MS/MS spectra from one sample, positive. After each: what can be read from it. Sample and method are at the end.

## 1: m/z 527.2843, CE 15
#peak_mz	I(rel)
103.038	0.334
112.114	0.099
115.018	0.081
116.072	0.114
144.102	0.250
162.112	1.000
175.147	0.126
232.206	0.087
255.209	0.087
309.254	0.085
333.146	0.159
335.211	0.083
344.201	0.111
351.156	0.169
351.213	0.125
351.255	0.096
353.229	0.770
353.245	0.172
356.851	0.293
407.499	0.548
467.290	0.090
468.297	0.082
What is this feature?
Low-mass fragments fit 116.072 C5H10NO2+, 103.038 C4H7O3+. The spectrum may be mixed. tR 6.5 min.

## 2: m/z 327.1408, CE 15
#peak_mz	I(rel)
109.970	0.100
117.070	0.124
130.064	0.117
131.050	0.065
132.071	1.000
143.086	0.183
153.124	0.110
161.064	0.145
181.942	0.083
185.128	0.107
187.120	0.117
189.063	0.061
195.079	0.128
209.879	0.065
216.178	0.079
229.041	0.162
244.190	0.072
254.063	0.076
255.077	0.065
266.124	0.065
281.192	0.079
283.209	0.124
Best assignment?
Low-mass fragments fit 143.086 C11H11+, 117.070 C9H9+. tR 7.5 min.

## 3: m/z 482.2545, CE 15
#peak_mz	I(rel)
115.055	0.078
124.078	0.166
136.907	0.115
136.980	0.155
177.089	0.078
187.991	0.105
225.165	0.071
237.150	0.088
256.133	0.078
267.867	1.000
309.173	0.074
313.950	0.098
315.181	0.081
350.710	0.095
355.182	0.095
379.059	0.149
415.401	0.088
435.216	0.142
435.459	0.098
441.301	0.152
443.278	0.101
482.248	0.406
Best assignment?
Low-mass fragments fit 115.055 C9H7+. tR 8.7 min.

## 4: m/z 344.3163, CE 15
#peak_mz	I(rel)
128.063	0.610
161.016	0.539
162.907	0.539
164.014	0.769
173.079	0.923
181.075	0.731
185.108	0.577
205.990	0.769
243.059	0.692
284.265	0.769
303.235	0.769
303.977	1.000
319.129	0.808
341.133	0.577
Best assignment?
Best ion formula, uncertain: C20H42NO3+. Some main peaks are unassigned, so the spectrum may be mixed. tR 9.4 min.

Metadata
Mass spectrometer: Waters SYNAPT G2-S
